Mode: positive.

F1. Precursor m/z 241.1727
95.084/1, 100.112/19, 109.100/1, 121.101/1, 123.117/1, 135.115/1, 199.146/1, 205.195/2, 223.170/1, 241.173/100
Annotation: Fragments with one fitting formula: 123.117 C9H15+, 109.100 C8H13+, 100.112 C6H14N+. Ranked ion formulas (unconfirmed): C13H25N2S+ 0.25. RT = 10.0 min

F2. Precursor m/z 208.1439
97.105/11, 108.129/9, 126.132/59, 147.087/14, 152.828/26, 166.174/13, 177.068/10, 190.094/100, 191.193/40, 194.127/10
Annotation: Tentative composition C11H18N3O+. This scan alone may not settle the call. Some main peaks are unassigned, so the spectrum may be mixed. RT = 7.9 min

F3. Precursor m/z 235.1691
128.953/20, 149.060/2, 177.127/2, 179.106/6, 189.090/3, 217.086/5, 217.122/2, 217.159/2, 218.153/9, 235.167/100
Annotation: Losses from the precursor: H2O to 217.159, C4H8 to 179.106. RT = 5.2 min

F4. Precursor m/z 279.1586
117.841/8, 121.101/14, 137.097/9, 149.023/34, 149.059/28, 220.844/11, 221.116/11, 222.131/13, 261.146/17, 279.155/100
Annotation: Ion C16H23O4+, likely [M+H]+ of C16H22O4; structure open. RT = 5.0 min

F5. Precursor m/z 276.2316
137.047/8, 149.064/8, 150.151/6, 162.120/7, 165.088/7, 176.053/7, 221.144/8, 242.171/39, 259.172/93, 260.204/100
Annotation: The ion is C18H30NO+. This scan alone may not settle the call. Some main peaks are unassigned, so the spectrum may be mixed. RT = 8.8 min

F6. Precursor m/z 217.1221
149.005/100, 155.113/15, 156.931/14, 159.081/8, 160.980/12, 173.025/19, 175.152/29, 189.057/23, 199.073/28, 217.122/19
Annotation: The ion is C14H17O2+. This scan alone may not settle the call. Some main peaks are unassigned, so the spectrum may be mixed. RT = 6.3 min

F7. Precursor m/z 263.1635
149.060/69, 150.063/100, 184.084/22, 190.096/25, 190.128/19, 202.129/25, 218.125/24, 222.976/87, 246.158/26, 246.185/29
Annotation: Tentative composition C16H23O3+. Some main peaks are unassigned, so the spectrum may be mixed. RT = 6.8 min

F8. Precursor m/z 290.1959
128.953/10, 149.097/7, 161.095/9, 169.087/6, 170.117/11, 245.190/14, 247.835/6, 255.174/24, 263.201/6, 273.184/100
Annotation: Unknown. RT = 4.7 min

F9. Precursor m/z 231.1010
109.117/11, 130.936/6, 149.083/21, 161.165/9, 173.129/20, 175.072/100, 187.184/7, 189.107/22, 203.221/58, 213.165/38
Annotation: The ion is C14H15O3+. This scan alone may not settle the call. Some main peaks are unassigned, so the spectrum may be mixed. RT = 7.5 min

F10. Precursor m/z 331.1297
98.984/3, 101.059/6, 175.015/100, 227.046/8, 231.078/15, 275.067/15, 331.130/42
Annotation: Losses from the precursor: C4H8 to 275.067. Tentative composition C15H24O6P+. RT = 9.3 min.
Chance of each structure for C15H23O6P [M+H]+: CCCCOP(=O)(OCC1(CO)COC1)Oc1ccccc1 (in silico) 0.15; none of these 0.85

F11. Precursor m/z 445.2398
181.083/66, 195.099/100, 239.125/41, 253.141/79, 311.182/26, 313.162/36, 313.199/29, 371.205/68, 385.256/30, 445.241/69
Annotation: Losses from the precursor: C5H8O4 to 313.199. Peaks explained: 253.141 C12H22NaO4+, 195.099 C9H16NaO3+. Tentative composition C20H38NaO9+. RT = 4.8 min

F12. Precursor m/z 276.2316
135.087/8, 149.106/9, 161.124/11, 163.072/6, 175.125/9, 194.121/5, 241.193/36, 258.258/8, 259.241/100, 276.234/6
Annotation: The ion is C18H30NO+. This scan alone may not settle the call. Some main peaks are unassigned, so the spectrum may be mixed. RT = 9.3 min

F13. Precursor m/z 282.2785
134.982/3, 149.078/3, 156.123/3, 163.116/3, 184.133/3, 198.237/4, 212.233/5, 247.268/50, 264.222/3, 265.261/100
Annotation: Tentative composition C18H36NO+. Some main peaks are unassigned, so the spectrum may be mixed. RT = 9.8 min

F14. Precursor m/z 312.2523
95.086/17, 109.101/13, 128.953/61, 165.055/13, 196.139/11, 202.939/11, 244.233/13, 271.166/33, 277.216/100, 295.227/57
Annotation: Losses from the precursor: NH3 to 295.227, H2O + NH3 to 277.216. Tentative composition C18H34NO3+. This ion alone may not settle the call. RT = 7.9 min

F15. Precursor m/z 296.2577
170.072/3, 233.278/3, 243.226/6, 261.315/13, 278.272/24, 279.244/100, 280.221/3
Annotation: The ion is C18H34NO2+. This scan alone may not settle the call. Some main peaks are unassigned, so the spectrum may be mixed. RT = 10.3 min

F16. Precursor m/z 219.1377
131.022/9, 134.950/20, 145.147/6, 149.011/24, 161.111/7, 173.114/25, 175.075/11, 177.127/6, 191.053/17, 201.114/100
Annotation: The ion is C14H19O2+. This scan alone may not settle the call. Some main peaks are unassigned, so the spectrum may be mixed. RT = 6.6 min

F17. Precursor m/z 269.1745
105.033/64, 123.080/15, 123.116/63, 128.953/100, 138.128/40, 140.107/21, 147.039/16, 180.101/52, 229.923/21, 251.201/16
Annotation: Losses from the precursor: C6H10O4 to 123.116. Tentative composition C15H25O4+. This scan alone may not settle the call. RT = 5.7 min

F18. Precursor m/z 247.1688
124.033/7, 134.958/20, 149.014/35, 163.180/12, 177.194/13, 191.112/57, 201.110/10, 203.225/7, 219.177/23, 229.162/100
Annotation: The ion is C16H23O2+. This scan alone may not settle the call. RT = 9.3 min

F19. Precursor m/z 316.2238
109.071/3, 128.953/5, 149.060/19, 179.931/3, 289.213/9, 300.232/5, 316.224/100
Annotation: Losses from the precursor: HCN to 289.213. Tentative composition C18H31NNaO2+. This ion alone may not settle the call. RT = 9.6 min

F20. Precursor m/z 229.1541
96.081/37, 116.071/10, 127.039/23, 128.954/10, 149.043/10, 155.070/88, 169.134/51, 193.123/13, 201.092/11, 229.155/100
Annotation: Losses from the precursor: C2H4O2 to 169.134. The ion is C11H21N2O3+. This scan alone may not settle the call. RT = 5.1 min

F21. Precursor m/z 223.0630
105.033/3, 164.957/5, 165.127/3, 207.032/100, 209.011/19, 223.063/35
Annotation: Reads as siloxane background ion. RT = 8.1 min

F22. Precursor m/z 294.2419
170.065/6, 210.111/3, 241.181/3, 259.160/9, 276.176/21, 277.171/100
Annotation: Tentative composition C18H32NO2+. Some main peaks are unassigned, so the spectrum may be mixed. RT = 7.8 min

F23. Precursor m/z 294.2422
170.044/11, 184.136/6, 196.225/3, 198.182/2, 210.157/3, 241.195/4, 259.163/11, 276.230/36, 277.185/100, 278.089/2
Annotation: The ion is C18H32NO2+. This scan alone may not settle the call. Some main peaks are unassigned, so the spectrum may be mixed. RT = 6.9 min

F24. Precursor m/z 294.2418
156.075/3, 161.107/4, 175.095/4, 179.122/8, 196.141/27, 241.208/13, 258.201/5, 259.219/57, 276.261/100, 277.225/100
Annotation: The ion is C18H32NO2+. This scan alone may not settle the call. Some main peaks are unassigned, so the spectrum may be mixed. RT = 10.7 min

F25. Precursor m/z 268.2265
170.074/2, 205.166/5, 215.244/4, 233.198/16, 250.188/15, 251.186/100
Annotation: The ion is C16H30NO2+. This scan alone may not settle the call. RT = 10.0 min

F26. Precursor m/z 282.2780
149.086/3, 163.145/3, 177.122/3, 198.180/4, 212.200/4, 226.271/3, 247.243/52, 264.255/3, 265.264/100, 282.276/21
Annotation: Tentative composition C18H36NO+. Some main peaks are unassigned, so the spectrum may be mixed. RT = 7.7 min

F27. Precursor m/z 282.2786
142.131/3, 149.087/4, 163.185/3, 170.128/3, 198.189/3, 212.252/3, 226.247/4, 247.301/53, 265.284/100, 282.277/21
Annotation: Tentative composition C18H36NO+. Some main peaks are unassigned, so the spectrum may be mixed. RT = 6.7 min

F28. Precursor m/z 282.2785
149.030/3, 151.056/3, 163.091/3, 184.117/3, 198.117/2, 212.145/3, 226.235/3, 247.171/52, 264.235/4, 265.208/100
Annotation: Tentative composition C18H36NO+. Some main peaks are unassigned, so the spectrum may be mixed. RT = 8.8 min

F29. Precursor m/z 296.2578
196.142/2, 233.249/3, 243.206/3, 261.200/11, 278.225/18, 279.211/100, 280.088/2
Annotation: The ion is C18H34NO2+. This scan alone may not settle the call. Some main peaks are unassigned, so the spectrum may be mixed. RT = 6.3 min

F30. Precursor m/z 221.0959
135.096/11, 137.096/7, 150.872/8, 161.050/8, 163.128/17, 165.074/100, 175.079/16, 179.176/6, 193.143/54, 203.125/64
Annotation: Tentative composition C16H13O+. This scan alone may not settle the call. Some main peaks are unassigned, so the spectrum may be mixed. RT = 10.2 min

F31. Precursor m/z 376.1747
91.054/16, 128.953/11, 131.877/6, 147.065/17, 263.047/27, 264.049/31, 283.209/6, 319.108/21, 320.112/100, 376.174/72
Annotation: Losses from the precursor: C4H8 to 320.112. Tentative composition C20H26NO6+. This scan alone may not settle the call. RT = 5.9 min

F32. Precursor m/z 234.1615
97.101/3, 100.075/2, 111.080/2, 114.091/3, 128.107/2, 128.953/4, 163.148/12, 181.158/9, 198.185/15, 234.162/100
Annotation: Losses from the precursor: HCl to 198.185. Tentative composition C12H25ClNO+. This scan alone may not settle the call. RT = 10.2 min

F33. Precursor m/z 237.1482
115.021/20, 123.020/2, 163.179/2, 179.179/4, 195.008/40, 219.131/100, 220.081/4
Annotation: The ion is C14H21O3+. This scan alone may not settle the call. Some main peaks are unassigned, so the spectrum may be mixed. RT = 6.4 min

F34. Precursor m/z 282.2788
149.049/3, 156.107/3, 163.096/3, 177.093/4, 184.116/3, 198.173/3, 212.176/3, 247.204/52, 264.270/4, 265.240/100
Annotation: The ion is C18H36NO+. RT = 5.6 min

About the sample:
Species: Homo sapiens
MS platform: LTQ Orbitrap Velos
Sample metadata: time: 7 hours; method: lipidomics, positive mode; material: Calu-3 2B4 cells; treatment: MERS-CoV expressing RFP infection
Dataset: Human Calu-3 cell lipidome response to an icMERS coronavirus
